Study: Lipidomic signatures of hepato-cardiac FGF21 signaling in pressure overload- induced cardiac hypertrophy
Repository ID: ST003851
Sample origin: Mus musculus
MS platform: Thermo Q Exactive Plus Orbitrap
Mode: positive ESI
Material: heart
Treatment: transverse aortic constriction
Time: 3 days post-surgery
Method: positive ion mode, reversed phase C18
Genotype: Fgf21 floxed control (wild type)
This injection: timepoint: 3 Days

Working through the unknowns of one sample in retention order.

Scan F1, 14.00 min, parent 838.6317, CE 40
67.0549:8[C5H7+] 71.0737:16 79.0547:8[C6H7+] 81.0704:10[C6H9+] 86.0970:80[C5H12N+] 91.0546:11[C7H7+] 95.0858:9[C7H11+] 146.9815:40 184.0731:20[C5H15NO4P+] 411.3825:12[C26H51O3+] 655.6207:39 697.6121:25[C46H81O4+] 778.6067:10 779.6099:100
Annotation: Best ion formula, uncertain: C48H89NO8P+. Class: Glycerophospholipids. A better scan would help confirm this. The spectrum may be mixed.

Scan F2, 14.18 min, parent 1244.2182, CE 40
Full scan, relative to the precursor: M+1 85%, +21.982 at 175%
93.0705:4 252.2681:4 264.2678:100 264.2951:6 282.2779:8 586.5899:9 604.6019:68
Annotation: Ion formula C80H159N2O6+; adduct and structure open. Another ion of the same compound would help confirm this.

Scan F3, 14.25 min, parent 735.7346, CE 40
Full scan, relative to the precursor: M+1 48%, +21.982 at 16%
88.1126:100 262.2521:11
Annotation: Fragments with one fitting formula: 88.1126 C5H14N+. Candidate ion formulas, none certain: C47H95N2O3+, score 0.14.

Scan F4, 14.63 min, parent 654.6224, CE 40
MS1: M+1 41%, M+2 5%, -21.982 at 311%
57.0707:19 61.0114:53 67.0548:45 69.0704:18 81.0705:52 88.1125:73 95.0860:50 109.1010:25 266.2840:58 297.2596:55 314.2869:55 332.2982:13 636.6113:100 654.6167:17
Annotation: Fragments with one fitting formula: 109.1010 C8H13+, 95.0860 C7H11+, 88.1125 C5H14N+, 81.0705 C6H9+, 69.0704 C5H9+, 67.0548 C5H7+, 57.0707 C4H9+.

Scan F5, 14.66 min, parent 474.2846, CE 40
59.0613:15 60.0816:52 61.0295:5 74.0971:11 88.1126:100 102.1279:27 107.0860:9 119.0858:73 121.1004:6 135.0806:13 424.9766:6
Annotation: Fragments with one fitting formula: 119.0858 C9H11+, 107.0860 C8H11+, 102.1279 C6H16N+, 88.1126 C5H14N+, 74.0971 C4H12N+, 60.0816 C3H10N+, 59.0613 C2H7N2+. The spectrum may be mixed.

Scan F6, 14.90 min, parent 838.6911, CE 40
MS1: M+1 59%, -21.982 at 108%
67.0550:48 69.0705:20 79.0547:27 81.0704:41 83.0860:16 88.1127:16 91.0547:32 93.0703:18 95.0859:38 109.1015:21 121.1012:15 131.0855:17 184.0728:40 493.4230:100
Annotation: Fragments with one fitting formula: 131.0855 C10H11+, 121.1012 C9H13+, 109.1015 C8H13+, 95.0859 C7H11+, 93.0703 C7H9+, 91.0547 C7H7+, 88.1127 C5H14N+, 83.0860 C6H11+, 81.0704 C6H9+, 79.0547 C6H7+, 69.0705 C5H9+, 67.0550 C5H7+.

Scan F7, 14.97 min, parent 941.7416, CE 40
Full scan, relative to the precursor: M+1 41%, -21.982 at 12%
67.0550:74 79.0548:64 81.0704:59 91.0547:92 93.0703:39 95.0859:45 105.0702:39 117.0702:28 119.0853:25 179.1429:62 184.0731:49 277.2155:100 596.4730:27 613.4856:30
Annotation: Fragments with one fitting formula: 119.0853 C9H11+, 117.0702 C9H9+, 105.0702 C8H9+, 95.0859 C7H11+, 93.0703 C7H9+, 91.0547 C7H7+, 81.0704 C6H9+, 79.0548 C6H7+, 67.0550 C5H7+.

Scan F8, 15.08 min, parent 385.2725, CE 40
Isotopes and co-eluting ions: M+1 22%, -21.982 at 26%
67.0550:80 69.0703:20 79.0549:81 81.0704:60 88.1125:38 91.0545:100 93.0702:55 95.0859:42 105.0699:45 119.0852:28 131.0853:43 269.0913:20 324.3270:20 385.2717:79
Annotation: Fragments with one fitting formula: 131.0853 C10H11+, 119.0852 C9H11+, 105.0699 C8H9+, 95.0859 C7H11+, 93.0702 C7H9+, 91.0545 C7H7+, 88.1125 C5H14N+, 81.0704 C6H9+, 79.0549 C6H7+, 69.0703 C5H9+, 67.0550 C5H7+.

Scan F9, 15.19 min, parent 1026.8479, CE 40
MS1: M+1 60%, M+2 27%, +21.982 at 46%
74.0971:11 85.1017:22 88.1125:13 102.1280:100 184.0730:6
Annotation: Fragments with one fitting formula: 102.1280 C6H16N+, 88.1125 C5H14N+, 85.1017 C6H13+, 74.0971 C4H12N+.

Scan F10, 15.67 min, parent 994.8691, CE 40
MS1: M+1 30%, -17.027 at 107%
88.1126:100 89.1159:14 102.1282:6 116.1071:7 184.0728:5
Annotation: Fragments with one fitting formula: 102.1282 C6H16N+, 88.1126 C5H14N+.

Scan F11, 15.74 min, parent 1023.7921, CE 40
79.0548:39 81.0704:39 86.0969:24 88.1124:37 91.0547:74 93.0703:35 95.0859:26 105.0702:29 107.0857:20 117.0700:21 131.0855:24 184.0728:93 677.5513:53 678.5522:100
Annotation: Fragments with one fitting formula: 131.0855 C10H11+, 117.0700 C9H9+, 107.0857 C8H11+, 105.0702 C8H9+, 95.0859 C7H11+, 93.0703 C7H9+, 91.0547 C7H7+, 88.1124 C5H14N+, 86.0969 C5H12N+, 81.0704 C6H9+, 79.0548 C6H7+. The spectrum may be mixed.

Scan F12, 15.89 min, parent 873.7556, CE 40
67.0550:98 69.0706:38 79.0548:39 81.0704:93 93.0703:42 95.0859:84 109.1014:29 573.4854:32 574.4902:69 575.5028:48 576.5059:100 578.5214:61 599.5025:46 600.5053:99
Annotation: Fragments with one fitting formula: 109.1014 C8H13+, 95.0859 C7H11+, 93.0703 C7H9+, 81.0704 C6H9+, 79.0548 C6H7+, 69.0706 C5H9+, 67.0550 C5H7+. The spectrum may be mixed.

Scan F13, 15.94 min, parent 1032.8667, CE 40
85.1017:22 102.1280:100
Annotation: Fragments with one fitting formula: 102.1280 C6H16N+, 85.1017 C6H13+. The spectrum may be mixed.

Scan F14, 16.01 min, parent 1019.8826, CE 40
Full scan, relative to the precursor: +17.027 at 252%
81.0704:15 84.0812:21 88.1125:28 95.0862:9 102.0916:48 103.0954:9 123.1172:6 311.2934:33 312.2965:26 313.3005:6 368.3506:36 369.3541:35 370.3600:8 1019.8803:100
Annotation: Fragments with one fitting formula: 123.1172 C9H15+, 95.0862 C7H11+, 88.1125 C5H14N+, 84.0812 C5H10N+, 81.0704 C6H9+.

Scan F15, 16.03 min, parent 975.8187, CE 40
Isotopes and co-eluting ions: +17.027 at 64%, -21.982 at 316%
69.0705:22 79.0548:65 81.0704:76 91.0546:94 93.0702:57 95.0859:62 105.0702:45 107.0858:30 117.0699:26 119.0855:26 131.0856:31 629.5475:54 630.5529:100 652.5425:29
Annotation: Ion formula C63H108NO6+; adduct and structure open. Class: Glycerolipids. The selected precursor is its M+1 isotope peak.
